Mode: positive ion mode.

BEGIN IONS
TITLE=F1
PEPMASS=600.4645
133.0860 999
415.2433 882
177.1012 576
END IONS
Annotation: [M+NH4]+ of C30H62O10; a weak lead is Polidocanol, CCCCCCCCCCCCOCCOCCOCCOCCOCCOCCOCCOCCOCCO or something close to it. RT = 309 s

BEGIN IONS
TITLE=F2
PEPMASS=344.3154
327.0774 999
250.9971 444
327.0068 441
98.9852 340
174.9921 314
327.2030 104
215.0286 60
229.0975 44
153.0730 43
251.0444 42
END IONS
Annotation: Tentative composition C20H42NO3+. This spectrum alone may not be enough to confirm it. Much of the strong signal is not assigned to this ion. RT = 328 s

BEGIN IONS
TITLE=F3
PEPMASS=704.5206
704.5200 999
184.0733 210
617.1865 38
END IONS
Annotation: Likely the lipid PC 30:1 (C38H74NO8P, [M+H]+). This ion alone may not settle the call. RT = 330 s

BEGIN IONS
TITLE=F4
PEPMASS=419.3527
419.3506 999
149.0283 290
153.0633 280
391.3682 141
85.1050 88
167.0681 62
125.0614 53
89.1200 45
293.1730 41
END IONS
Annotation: Tentative composition C27H47O3+. This scan alone may not settle the call. RT = 341 s

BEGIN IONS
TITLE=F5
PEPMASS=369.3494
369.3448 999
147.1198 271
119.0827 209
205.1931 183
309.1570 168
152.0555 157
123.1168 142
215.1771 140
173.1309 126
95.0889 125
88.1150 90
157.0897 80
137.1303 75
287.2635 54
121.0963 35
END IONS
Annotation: Small ions: 123.1168 C9H15+, 121.0963 C4H13N2O2+. No formula scored well. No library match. RT = 364 s

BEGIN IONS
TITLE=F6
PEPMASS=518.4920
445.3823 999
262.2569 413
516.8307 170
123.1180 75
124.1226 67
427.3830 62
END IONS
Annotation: Tentative composition C34H64NO2+. This ion alone may not settle the call. RT = 380 s

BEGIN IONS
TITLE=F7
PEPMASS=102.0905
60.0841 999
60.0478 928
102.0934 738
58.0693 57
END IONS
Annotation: Tentative composition C5H12NO+. RT = 395 s

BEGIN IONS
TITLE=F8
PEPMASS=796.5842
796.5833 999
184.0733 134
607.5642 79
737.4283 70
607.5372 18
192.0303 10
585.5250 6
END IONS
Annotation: Peaks explained: 607.5642 C39H75O4+, 184.0733 C5H15NO4P+. Tentative composition C45H83NO8P+. RT = 399 s

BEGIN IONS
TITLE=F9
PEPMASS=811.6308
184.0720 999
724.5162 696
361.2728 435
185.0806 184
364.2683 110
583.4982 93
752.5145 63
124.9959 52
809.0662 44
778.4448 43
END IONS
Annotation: Tentative composition C46H88N2O7P+. RT = 401 s

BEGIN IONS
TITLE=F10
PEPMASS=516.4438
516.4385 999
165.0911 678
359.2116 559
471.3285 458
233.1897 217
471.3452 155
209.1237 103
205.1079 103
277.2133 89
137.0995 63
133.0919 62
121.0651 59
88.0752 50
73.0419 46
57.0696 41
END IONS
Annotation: Small ions: 88.0752 C4H10NO+, 57.0696 C4H9+. No formula scored well. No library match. RT = 408 s

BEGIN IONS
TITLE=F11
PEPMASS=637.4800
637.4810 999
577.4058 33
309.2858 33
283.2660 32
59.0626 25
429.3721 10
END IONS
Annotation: Ion formula C39H66NaO5+; adduct and structure open. This ion alone may not settle the call. RT = 416 s

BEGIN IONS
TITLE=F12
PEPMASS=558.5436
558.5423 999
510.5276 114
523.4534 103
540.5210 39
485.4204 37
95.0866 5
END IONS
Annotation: Main product ions: 510.5276 C33H68NO2+, 95.0866 C7H11+. Tentative composition C34H72NO4+. RT = 418 s

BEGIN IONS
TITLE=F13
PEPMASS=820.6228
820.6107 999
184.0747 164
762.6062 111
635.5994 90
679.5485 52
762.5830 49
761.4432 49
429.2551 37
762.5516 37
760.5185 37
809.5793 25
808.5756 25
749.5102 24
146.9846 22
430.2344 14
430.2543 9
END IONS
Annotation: Likely the lipid PC O-40:6 (C48H86NO7P, [M+H]+). This scan alone may not settle the call. RT = 420 s

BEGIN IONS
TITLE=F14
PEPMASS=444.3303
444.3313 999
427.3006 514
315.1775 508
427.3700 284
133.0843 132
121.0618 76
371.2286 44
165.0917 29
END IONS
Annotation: Tentative composition C24H46NO6+. This spectrum alone may not be enough to confirm it. RT = 421 s

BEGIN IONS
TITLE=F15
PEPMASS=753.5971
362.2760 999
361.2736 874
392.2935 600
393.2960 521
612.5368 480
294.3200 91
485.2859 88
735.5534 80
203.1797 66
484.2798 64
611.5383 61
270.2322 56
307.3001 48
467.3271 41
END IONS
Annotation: Ranked ion formulas (unconfirmed): C43H81N2O8+ 0.11. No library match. RT = 437 s

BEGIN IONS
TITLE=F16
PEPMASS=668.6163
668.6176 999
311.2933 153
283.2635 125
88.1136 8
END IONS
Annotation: Main product ions: 311.2933 C20H39O2+, 283.2635 C18H35O2+. Tentative composition C41H82NO5+. RT = 442 s

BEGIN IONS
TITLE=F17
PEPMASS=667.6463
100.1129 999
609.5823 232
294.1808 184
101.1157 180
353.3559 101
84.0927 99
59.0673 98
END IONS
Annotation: Small ions: 100.1129 C6H14N+. Ranked ion formulas (unconfirmed): C45H83N2O+ 0.08. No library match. RT = 444 s

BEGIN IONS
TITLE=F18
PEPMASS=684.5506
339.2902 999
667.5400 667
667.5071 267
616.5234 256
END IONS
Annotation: Tentative composition C43H74NO5+. This scan alone may not settle the call. RT = 452 s

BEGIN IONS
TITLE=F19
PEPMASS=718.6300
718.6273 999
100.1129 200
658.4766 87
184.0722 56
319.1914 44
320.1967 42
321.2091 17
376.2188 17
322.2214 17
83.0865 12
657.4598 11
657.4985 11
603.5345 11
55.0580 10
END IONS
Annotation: Small ions: 100.1129 C6H14N+, 83.0865 C6H11+. No formula scored well. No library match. RT = 458 s

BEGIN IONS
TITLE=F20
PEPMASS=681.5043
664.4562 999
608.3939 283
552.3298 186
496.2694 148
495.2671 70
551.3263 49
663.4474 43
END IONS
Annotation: Tentative composition C41H70NaO6+. This ion alone may not settle the call. Much of the strong signal is not assigned to this ion. RT = 460 s

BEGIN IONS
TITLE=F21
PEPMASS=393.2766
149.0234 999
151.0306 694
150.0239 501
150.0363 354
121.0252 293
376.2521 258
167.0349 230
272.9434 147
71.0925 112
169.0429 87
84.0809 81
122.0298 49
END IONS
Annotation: Precursor loses NH3 to 376.2521. Ranked ion formulas (unconfirmed): C19H41N2O4S+ 0.87. Under C19H41N2O4S+: fragments: 376.2521 C19H38NO4S+, 169.0429 C7H9N2OS+, 150.0363 C8H8NS+, 121.0252 C2H5N2O4+. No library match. RT = 462 s

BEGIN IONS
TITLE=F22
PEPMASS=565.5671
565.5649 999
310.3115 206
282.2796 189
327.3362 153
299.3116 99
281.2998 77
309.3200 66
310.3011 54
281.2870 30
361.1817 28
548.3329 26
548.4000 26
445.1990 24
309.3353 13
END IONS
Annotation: Likely N-[2-(hexadecanoylamino)ethyl]octadecanamide, CCCCCCCCCCCCCCCCCC(=O)NCCNC(=O)CCCCCCCCCCCCCCC or a close isomer (C36H72N2O2, [M+H]+). This scan alone may not settle the call. RT = 462 s.
Candidates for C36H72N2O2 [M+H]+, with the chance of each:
  0.73 N-[2-(hexadecanoylamino)ethyl]octadecanamide, CCCCCCCCCCCCCCCCCC(=O)NCCNC(=O)CCCCCCCCCCCCCCC
  0.27 not listed

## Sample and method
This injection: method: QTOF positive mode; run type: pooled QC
Data set: Metabolomics Workbench ST000777 - GNPS - Metabolic Adaptations to Chronic and Acute Exercise in Overweight Adults (ATX-Study) preliminary data
Accession: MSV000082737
